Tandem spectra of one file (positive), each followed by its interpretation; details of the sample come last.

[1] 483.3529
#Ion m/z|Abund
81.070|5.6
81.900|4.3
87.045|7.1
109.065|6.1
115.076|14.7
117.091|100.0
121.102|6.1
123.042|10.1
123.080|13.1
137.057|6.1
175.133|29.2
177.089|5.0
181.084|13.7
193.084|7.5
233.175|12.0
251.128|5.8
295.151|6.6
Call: [M+H]+ of C24H50O9; best candidate, uncertain: PPG (8), CC(O)COC(C)COC(C)COC(C)COC(C)COC(C)COC(C)COC(C)CO. Class: Organooxygen compounds. It comes off at 7.7 min.
Fragment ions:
  81.070 C6H9+
  87.045 C4H7O2+
  109.065 C7H9O+
  115.076 C6H11O2+
  117.091 C6H13O2+
  121.102 C9H13+
  175.133 C9H19O3+
  233.175 C12H25O4+
  251.128 C14H19O4+
Possible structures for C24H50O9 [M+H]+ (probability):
  66% PPG (8), CC(O)COC(C)COC(C)COC(C)COC(C)COC(C)COC(C)COC(C)CO
  34% other

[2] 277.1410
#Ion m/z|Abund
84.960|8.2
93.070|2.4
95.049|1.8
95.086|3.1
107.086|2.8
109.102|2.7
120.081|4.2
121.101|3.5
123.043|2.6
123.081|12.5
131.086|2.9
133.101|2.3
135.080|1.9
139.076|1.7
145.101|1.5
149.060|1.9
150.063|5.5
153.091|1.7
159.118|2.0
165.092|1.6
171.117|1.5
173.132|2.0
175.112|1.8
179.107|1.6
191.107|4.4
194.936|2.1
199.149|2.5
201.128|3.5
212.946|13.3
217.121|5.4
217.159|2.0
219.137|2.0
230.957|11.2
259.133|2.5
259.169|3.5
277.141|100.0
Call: Precursor loses C2H4O2 to 217.121. Low-mass fragments fit 133.101 C10H13+, 121.101 C9H13+, 120.081 C8H10N+, 109.102 C8H13+, 107.086 C8H11+, 95.086 C7H11+, 95.049 C6H7O+, 93.070 C7H9+. Commonly read as 120.081 (phenylalanine immonium), though other structures fit. Formula: undetermined. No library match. It comes off at 7.7 min.

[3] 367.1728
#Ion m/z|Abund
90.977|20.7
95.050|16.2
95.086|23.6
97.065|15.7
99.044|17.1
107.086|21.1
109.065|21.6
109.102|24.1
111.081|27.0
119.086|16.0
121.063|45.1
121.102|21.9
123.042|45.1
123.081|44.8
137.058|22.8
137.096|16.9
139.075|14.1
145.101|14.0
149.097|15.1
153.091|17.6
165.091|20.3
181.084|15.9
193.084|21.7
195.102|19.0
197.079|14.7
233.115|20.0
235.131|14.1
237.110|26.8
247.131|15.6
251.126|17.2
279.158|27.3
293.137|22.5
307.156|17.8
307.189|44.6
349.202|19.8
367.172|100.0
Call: Ion formula probably C17H28NaO7+. It comes off at 7.7 min.
Fragment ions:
  95.050 C6H7O+
  95.086 C7H11+
  97.065 C6H9O+
  99.044 C5H7O2+
  107.086 C8H11+
  109.065 C7H9O+
  109.102 C8H13+
  111.081 C7H11O+
  119.086 C9H11+
  121.063 C6H10NaO+
  121.102 C9H13+
  123.042 C5H8NaO2+
  137.058 C6H10NaO2+
  137.096 C9H13O+
  145.101 C11H13+
  149.097 C10H13O+
  153.091 C9H13O2+
  165.091 C10H13O2+
  181.084 C8H14NaO3+
  193.084 C9H14NaO3+
  195.102 C11H15O3+
  197.079 C8H14NaO4+
  233.115 C12H18NaO3+
  235.131 C12H20NaO3+
  237.110 C11H18NaO4+
  247.131 C13H20NaO3+
  251.126 C12H20NaO4+
  279.158 C14H24NaO4+ loss of C3H4O3
  293.137 C14H22NaO5+ loss of C3H6O2
  307.156 C17H23O5+ loss of H5NaO2
  367.172 C17H28NaO7+ precursor

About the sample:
Instrument: Q Exactive
Study design: Twenty-five common xenobiotics were spiked at several amounts into coastal seawater and stored at pH 2 or pH 7 for 20 h. Samples were then extracted on PPL resin to test extraction efficiency and possible hydrolytic degradation.
Run type: blank
Title: Ocean Xenobiotoc PPL Extraction Efficiency Experiment
MassIVE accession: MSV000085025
